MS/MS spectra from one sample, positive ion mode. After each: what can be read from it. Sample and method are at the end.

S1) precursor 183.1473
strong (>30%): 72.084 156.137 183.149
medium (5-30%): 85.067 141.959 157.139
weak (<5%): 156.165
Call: Likely formula C10H18N2O ([M+H]+, ion C10H19N2O+). A better scan would help confirm this. It comes off at 315 s.
Fragment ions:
  156.137: C9H18NO+ (HCN lost)
  183.149: precursor

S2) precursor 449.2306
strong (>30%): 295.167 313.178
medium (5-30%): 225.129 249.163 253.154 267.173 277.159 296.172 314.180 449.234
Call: Ion formula probably C28H33O5+. It comes off at 325 s.
Fragment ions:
  225.129: C16H17O+
  249.163: C19H21+
  267.173: C19H23O+
  277.159: C20H21O+
  295.167: C20H23O2+
  313.178: C20H25O3+
  449.234: precursor

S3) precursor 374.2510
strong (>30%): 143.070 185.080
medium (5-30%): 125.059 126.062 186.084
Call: Likely formula C19H32O6 ([M+NH4]+, ion C19H36NO6+). It comes off at 304 s.
Fragment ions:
  125.059: C7H9O2+
  143.070: C7H11O3+
  185.080: C9H13O4+

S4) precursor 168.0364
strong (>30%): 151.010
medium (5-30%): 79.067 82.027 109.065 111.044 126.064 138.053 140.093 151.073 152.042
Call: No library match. Tentative formulas, best first: C4H7N3NaO3+, score 0.12. Precursor loses NH3 to 151.010. It comes off at 330 s.

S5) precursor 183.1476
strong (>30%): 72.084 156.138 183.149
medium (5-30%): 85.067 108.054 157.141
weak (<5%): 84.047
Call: Likely formula C10H18N2O ([M+H]+, ion C10H19N2O+). A better scan would help confirm this. It comes off at 288 s.
Fragment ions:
  156.138: C9H18NO+ (HCN lost)
  183.149: precursor

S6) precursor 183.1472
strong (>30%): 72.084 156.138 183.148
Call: Likely formula C10H18N2O ([M+H]+, ion C10H19N2O+). A better scan would help confirm this. It comes off at 317 s.
Chance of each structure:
  0.07 N-(1-cyano-2-methylpropyl)-3-methylbutanamide, CC(C)CC(=O)NC(C#N)C(C)C as [M+H]+
  0.04 Valrocemide, CCCC(CCC)C(=O)NCC(N)=O as [M+H-H2O]+
  0.03 N-(1-cyano-2-methylpropyl)-2,2-dimethylpropanamide, CC(C)C(C#N)NC(=O)C(C)(C)C as [M+H]+
  0.86 other
Fragment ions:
  156.138: C9H18NO+ (HCN lost)
  183.148: precursor

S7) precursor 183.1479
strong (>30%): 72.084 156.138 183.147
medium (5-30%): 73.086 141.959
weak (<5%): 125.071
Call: Likely formula C10H18N2O ([M+H]+, ion C10H19N2O+). A better scan would help confirm this. It comes off at 311 s.
Chance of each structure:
  0.07 N-(1-cyano-2-methylpropyl)-3-methylbutanamide, CC(C)CC(=O)NC(C#N)C(C)C as [M+H]+
  0.04 Valrocemide, CCCC(CCC)C(=O)NCC(N)=O as [M+H-H2O]+
  0.03 N-(1-cyano-2-methylpropyl)-2,2-dimethylpropanamide, CC(C)C(C#N)NC(=O)C(C)(C)C as [M+H]+
  0.86 other
Fragment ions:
  125.071: C6H9N2O+ (C4H10 lost)
  156.138: C9H18NO+ (HCN lost)
  183.147: precursor

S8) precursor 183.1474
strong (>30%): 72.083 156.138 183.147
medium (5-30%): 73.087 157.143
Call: Likely formula C10H18N2O ([M+H]+, ion C10H19N2O+). A better scan would help confirm this. It comes off at 286 s.
Chance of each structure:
  0.07 N-(1-cyano-2-methylpropyl)-3-methylbutanamide, CC(C)CC(=O)NC(C#N)C(C)C as [M+H]+
  0.04 Valrocemide, CCCC(CCC)C(=O)NCC(N)=O as [M+H-H2O]+
  0.03 N-(1-cyano-2-methylpropyl)-2,2-dimethylpropanamide, CC(C)C(C#N)NC(=O)C(C)(C)C as [M+H]+
  0.86 other
Fragment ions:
  156.138: C9H18NO+ (HCN lost)
  183.147: precursor

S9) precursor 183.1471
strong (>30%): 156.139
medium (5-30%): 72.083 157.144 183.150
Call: Likely formula C10H18N2O ([M+H]+, ion C10H19N2O+). A better scan would help confirm this. It comes off at 312 s.
Chance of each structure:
  0.07 N-(1-cyano-2-methylpropyl)-3-methylbutanamide, CC(C)CC(=O)NC(C#N)C(C)C as [M+H]+
  0.04 Valrocemide, CCCC(CCC)C(=O)NCC(N)=O as [M+H-H2O]+
  0.03 N-(1-cyano-2-methylpropyl)-2,2-dimethylpropanamide, CC(C)C(C#N)NC(=O)C(C)(C)C as [M+H]+
  0.86 other
Fragment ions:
  72.083: C4H10N+
  156.139: C9H18NO+ (HCN lost)
  183.150: precursor

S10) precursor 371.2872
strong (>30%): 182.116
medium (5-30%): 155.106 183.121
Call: Ion formula probably C20H39N2O4+. It comes off at 326 s.
Fragment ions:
  155.106: C9H15O2+
  182.116: C10H16NO2+

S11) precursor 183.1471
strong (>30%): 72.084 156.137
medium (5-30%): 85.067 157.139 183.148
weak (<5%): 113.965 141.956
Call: Likely formula C10H18N2O ([M+H]+, ion C10H19N2O+). A better scan would help confirm this. It comes off at 306 s.
Fragment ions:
  156.137: C9H18NO+ (HCN lost)
  183.148: precursor

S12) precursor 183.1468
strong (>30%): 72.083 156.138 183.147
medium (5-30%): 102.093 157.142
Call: Likely formula C10H18N2O ([M+H]+, ion C10H19N2O+). A better scan would help confirm this. It comes off at 321 s.
Chance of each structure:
  0.07 N-(1-cyano-2-methylpropyl)-3-methylbutanamide, CC(C)CC(=O)NC(C#N)C(C)C as [M+H]+
  0.04 Valrocemide, CCCC(CCC)C(=O)NCC(N)=O as [M+H-H2O]+
  0.03 N-(1-cyano-2-methylpropyl)-2,2-dimethylpropanamide, CC(C)C(C#N)NC(=O)C(C)(C)C as [M+H]+
  0.86 other
Fragment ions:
  156.138: C9H18NO+ (HCN lost)
  183.147: precursor

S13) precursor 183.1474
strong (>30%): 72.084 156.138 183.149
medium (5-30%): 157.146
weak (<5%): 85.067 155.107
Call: Likely formula C10H18N2O ([M+H]+, ion C10H19N2O+). A better scan would help confirm this. It comes off at 327 s.
Chance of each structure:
  0.07 N-(1-cyano-2-methylpropyl)-3-methylbutanamide, CC(C)CC(=O)NC(C#N)C(C)C as [M+H]+
  0.04 Valrocemide, CCCC(CCC)C(=O)NCC(N)=O as [M+H-H2O]+
  0.03 N-(1-cyano-2-methylpropyl)-2,2-dimethylpropanamide, CC(C)C(C#N)NC(=O)C(C)(C)C as [M+H]+
  0.86 other
Fragment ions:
  156.138: C9H18NO+ (HCN lost)
  183.149: precursor

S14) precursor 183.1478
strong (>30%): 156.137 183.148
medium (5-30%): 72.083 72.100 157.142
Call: Likely formula C10H18N2O ([M+H]+, ion C10H19N2O+). A better scan would help confirm this. It comes off at 323 s.
Chance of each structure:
  0.07 N-(1-cyano-2-methylpropyl)-3-methylbutanamide, CC(C)CC(=O)NC(C#N)C(C)C as [M+H]+
  0.04 Valrocemide, CCCC(CCC)C(=O)NCC(N)=O as [M+H-H2O]+
  0.03 N-(1-cyano-2-methylpropyl)-2,2-dimethylpropanamide, CC(C)C(C#N)NC(=O)C(C)(C)C as [M+H]+
  0.86 other
Fragment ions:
  156.137: C9H18NO+ (HCN lost)
  183.148: precursor

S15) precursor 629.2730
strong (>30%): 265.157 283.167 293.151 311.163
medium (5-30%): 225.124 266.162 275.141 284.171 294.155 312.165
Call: [M+H]+ of C37H40O9; a weak lead is Resiniferatoxin, C=C(C)C12CC(C)C34OC(Cc5ccccc5)(OC1C3C=C(COC(=O)Cc1ccc(O)c(OC)c1)CC1(O)C(=O)C(C)=CC14)O2 or something close to it. Class: Prenol lipids. It comes off at 279 s.
Chance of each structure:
  0.15 Resiniferatoxin, C=C(C)C12CC(C)C34OC(Cc5ccccc5)(OC1C3C=C(COC(=O)Cc1ccc(O)c(OC)c1)CC1(O)C(=O)C(C)=CC14)O2 as [M+H]+
  0.10 C=C(C)C1(O)CC(C)C2(O)C(C=C(COC(=O)Cc3ccc(O)c(OC)c3)CC3(O)C(=O)C(C)=CC32)C1OC(=O)Cc1ccccc1 as [M+H-H2O]+
  0.04 Proresiniferatoxin, C=C(C)C1(O)CC(C)C2(O)C(C=C(COC(=O)Cc3cc(O)cc(OC)c3)CC3(O)C(=O)C(C)=CC32)C1OC(=O)Cc1ccccc1 as [M+H-H2O]+
  0.03 C=C(C)C1C(OC(=O)Cc2ccccc2)=CC(C)C2(O)C1C=C(COC(=O)Cc1ccc(O)c(OC)c1)CC1(O)C(=O)C(C)=CC12 as [M+H]+
  0.68 other
Fragment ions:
  225.124: C16H17O+
  265.157: C19H21O+
  275.141: C20H19O+
  283.167: C19H23O2+
  293.151: C20H21O2+
  311.163: C20H23O3+

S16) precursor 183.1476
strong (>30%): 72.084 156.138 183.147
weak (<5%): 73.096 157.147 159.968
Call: Likely formula C10H18N2O ([M+H]+, ion C10H19N2O+). A better scan would help confirm this. It comes off at 297 s.
Chance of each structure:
  0.07 N-(1-cyano-2-methylpropyl)-3-methylbutanamide, CC(C)CC(=O)NC(C#N)C(C)C as [M+H]+
  0.04 Valrocemide, CCCC(CCC)C(=O)NCC(N)=O as [M+H-H2O]+
  0.03 N-(1-cyano-2-methylpropyl)-2,2-dimethylpropanamide, CC(C)C(C#N)NC(=O)C(C)(C)C as [M+H]+
  0.86 other
Fragment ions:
  156.138: C9H18NO+ (HCN lost)
  183.147: precursor

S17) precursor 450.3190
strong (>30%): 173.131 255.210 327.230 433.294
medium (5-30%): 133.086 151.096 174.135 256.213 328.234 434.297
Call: Tentatively CC(C)c1ccc2c(c1)CCC1C(C)(C(=O)OCCOCCOCCO)CCCC21C (C26H40O5, [M+NH4]+). It comes off at 304 s.
Chance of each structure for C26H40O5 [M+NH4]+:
  0.64 CC(C)c1ccc2c(c1)CCC1C(C)(C(=O)OCCOCCOCCO)CCCC21C
  0.36 other
Fragment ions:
  151.096: C6H15O4+
  173.131: C13H17+
  255.210: C19H27+
  433.294: C26H41O5+ (NH3 lost)

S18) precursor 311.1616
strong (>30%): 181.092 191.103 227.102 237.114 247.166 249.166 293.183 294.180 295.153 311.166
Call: Ion formula probably C20H23O3+. A better scan would help confirm this. Some main peaks are unassigned, so the spectrum may be mixed. It comes off at 275 s.

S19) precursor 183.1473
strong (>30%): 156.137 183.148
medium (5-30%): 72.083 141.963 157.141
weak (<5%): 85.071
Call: Likely formula C10H18N2O ([M+H]+, ion C10H19N2O+). A better scan would help confirm this. It comes off at 318 s.
Chance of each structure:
  0.07 N-(1-cyano-2-methylpropyl)-3-methylbutanamide, CC(C)CC(=O)NC(C#N)C(C)C as [M+H]+
  0.04 Valrocemide, CCCC(CCC)C(=O)NCC(N)=O as [M+H-H2O]+
  0.03 N-(1-cyano-2-methylpropyl)-2,2-dimethylpropanamide, CC(C)C(C#N)NC(=O)C(C)(C)C as [M+H]+
  0.86 other
Fragment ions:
  156.137: C9H18NO+ (HCN lost)
  183.148: precursor

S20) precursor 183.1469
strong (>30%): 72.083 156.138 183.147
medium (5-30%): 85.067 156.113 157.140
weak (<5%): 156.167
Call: Likely formula C10H18N2O ([M+H]+, ion C10H19N2O+). A better scan would help confirm this. It comes off at 326 s.
Fragment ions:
  156.138: C9H18NO+ (HCN lost)
  183.147: precursor

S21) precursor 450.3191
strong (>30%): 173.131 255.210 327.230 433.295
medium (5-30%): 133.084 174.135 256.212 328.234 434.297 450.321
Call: Tentatively CC(C)c1ccc2c(c1)CCC1C(C)(C(=O)OCCOCCOCCO)CCCC21C (C26H40O5, [M+NH4]+). It comes off at 303 s.
Chance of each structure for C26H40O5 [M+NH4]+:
  0.64 CC(C)c1ccc2c(c1)CCC1C(C)(C(=O)OCCOCCOCCO)CCCC21C
  0.36 other
Fragment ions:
  173.131: C13H17+
  255.210: C19H27+
  433.295: C26H41O5+ (NH3 lost)
  450.321: precursor

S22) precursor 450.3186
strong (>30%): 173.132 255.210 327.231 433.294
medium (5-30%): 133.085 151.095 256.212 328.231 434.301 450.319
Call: Tentatively CC(C)c1ccc2c(c1)CCC1C(C)(C(=O)OCCOCCOCCO)CCCC21C (C26H40O5, [M+NH4]+). It comes off at 304 s.
Chance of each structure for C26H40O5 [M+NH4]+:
  0.64 CC(C)c1ccc2c(c1)CCC1C(C)(C(=O)OCCOCCOCCO)CCCC21C
  0.36 other
Fragment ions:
  151.095: C6H15O4+
  173.132: C13H17+
  255.210: C19H27+
  433.294: C26H41O5+ (NH3 lost)
  450.319: precursor

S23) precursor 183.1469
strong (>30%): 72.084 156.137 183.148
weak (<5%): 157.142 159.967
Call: Likely formula C10H18N2O ([M+H]+, ion C10H19N2O+). A better scan would help confirm this. It comes off at 314 s.
Chance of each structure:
  0.07 N-(1-cyano-2-methylpropyl)-3-methylbutanamide, CC(C)CC(=O)NC(C#N)C(C)C as [M+H]+
  0.04 Valrocemide, CCCC(CCC)C(=O)NCC(N)=O as [M+H-H2O]+
  0.03 N-(1-cyano-2-methylpropyl)-2,2-dimethylpropanamide, CC(C)C(C#N)NC(=O)C(C)(C)C as [M+H]+
  0.86 other
Fragment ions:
  156.137: C9H18NO+ (HCN lost)
  183.148: precursor

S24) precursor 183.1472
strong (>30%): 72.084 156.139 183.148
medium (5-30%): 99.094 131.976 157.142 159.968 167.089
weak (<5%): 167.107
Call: Likely formula C10H18N2O ([M+H]+, ion C10H19N2O+). A better scan would help confirm this. It comes off at 328 s.
Chance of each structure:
  0.07 N-(1-cyano-2-methylpropyl)-3-methylbutanamide, CC(C)CC(=O)NC(C#N)C(C)C as [M+H]+
  0.04 Valrocemide, CCCC(CCC)C(=O)NCC(N)=O as [M+H-H2O]+
  0.03 N-(1-cyano-2-methylpropyl)-2,2-dimethylpropanamide, CC(C)C(C#N)NC(=O)C(C)(C)C as [M+H]+
  0.86 other
Fragment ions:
  156.139: C9H18NO+ (HCN lost)
  183.148: precursor

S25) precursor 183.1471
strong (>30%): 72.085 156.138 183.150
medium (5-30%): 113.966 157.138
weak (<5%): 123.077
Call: Likely formula C10H18N2O ([M+H]+, ion C10H19N2O+). A better scan would help confirm this. It comes off at 317 s.
Fragment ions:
  156.138: C9H18NO+ (HCN lost)
  183.150: precursor

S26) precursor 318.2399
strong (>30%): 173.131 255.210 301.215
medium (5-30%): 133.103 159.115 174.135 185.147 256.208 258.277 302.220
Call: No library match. Tentative formulas, best first: C20H32NO2+, score 0.52. Under C20H32NO2+: fragments: 301.215 C20H29O2+, 256.208 C18H26N+, 255.210 C19H27+, 173.131 C13H17+, 159.115 C12H15+. Precursor loses NH3 to 301.215. It comes off at 294 s.

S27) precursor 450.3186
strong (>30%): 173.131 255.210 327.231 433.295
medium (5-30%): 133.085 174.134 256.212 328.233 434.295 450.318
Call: Likely CC(C)c1ccc2c(c1)CCC1C(C)(C(=O)OCCOCCOCCO)CCCC21C (C26H40O5, [M+NH4]+). Class: Prenol lipids. It comes off at 302 s.
Chance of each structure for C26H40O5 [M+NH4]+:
  0.71 CC(C)c1ccc2c(c1)CCC1C(C)(C(=O)OCCOCCOCCO)CCCC21C
  0.29 other
Fragment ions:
  173.131: C13H17+
  255.210: C19H27+ (*C1(C)CCCC2(C)c3ccc(C(C)C)cc3CCC12)
  433.295: C26H41O5+ (NH3 lost)
  450.318: precursor

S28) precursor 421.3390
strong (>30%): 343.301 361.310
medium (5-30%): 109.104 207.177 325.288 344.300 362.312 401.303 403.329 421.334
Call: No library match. Tentative formulas, best first: C25H45N2O3+, score 0.61. The first would be C25H44N2O3 as [M+H]+. Under C25H45N2O3+: peaks explained: 403.329 C25H43N2O2+, 361.310 C24H41O2+, 343.301 C24H39O+, 325.288 C24H37+. Precursor loses H2O to 403.329. It comes off at 284 s.

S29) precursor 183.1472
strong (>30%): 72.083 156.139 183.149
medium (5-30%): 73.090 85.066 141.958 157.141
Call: Likely formula C10H18N2O ([M+H]+, ion C10H19N2O+). A better scan would help confirm this. It comes off at 314 s.
Chance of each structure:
  0.07 N-(1-cyano-2-methylpropyl)-3-methylbutanamide, CC(C)CC(=O)NC(C#N)C(C)C as [M+H]+
  0.04 Valrocemide, CCCC(CCC)C(=O)NCC(N)=O as [M+H-H2O]+
  0.03 N-(1-cyano-2-methylpropyl)-2,2-dimethylpropanamide, CC(C)C(C#N)NC(=O)C(C)(C)C as [M+H]+
  0.86 other
Fragment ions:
  85.066: C5H9O+ (C5H10N2 lost)
  156.139: C9H18NO+ (HCN lost)
  183.149: precursor

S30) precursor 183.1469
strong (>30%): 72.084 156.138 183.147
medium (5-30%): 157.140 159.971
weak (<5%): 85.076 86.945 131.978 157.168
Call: Likely formula C10H18N2O ([M+H]+, ion C10H19N2O+). A better scan would help confirm this. It comes off at 329 s.
Chance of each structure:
  0.07 N-(1-cyano-2-methylpropyl)-3-methylbutanamide, CC(C)CC(=O)NC(C#N)C(C)C as [M+H]+
  0.04 Valrocemide, CCCC(CCC)C(=O)NCC(N)=O as [M+H-H2O]+
  0.03 N-(1-cyano-2-methylpropyl)-2,2-dimethylpropanamide, CC(C)C(C#N)NC(=O)C(C)(C)C as [M+H]+
  0.86 other
Fragment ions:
  85.076: C4H9N2+ (C6H10O lost)
  156.138: C9H18NO+ (HCN lost)
  183.147: precursor

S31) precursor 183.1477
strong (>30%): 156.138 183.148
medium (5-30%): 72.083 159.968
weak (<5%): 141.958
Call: Likely formula C10H18N2O ([M+H]+, ion C10H19N2O+). A better scan would help confirm this. It comes off at 323 s.
Chance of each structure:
  0.07 N-(1-cyano-2-methylpropyl)-3-methylbutanamide, CC(C)CC(=O)NC(C#N)C(C)C as [M+H]+
  0.04 Valrocemide, CCCC(CCC)C(=O)NCC(N)=O as [M+H-H2O]+
  0.03 N-(1-cyano-2-methylpropyl)-2,2-dimethylpropanamide, CC(C)C(C#N)NC(=O)C(C)(C)C as [M+H]+
  0.86 other
Fragment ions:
  156.138: C9H18NO+ (HCN lost)
  183.148: precursor

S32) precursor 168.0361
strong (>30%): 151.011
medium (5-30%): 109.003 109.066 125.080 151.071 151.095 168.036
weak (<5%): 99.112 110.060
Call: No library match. Tentative formulas, best first: C4H7N3NaO3+, score 0.17. It comes off at 331 s.

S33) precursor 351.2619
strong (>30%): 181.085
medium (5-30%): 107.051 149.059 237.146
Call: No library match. Tentative formulas, best first: C20H35N2O3+, score 0.11. It comes off at 289 s.

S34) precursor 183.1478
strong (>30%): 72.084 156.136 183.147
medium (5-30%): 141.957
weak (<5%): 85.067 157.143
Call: Likely formula C10H18N2O ([M+H]+, ion C10H19N2O+). A better scan would help confirm this. It comes off at 310 s.
Chance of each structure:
  0.07 N-(1-cyano-2-methylpropyl)-3-methylbutanamide, CC(C)CC(=O)NC(C#N)C(C)C as [M+H]+
  0.04 Valrocemide, CCCC(CCC)C(=O)NCC(N)=O as [M+H-H2O]+
  0.03 N-(1-cyano-2-methylpropyl)-2,2-dimethylpropanamide, CC(C)C(C#N)NC(=O)C(C)(C)C as [M+H]+
  0.86 other
Fragment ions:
  156.136: C9H18NO+ (HCN lost)

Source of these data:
Source given for the study: eudicotyledons
Instrument: Maxis II q-TOF
Preparation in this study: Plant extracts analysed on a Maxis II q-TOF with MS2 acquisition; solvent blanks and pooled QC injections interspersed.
Sample: material: main branch
Title: Various plant parts
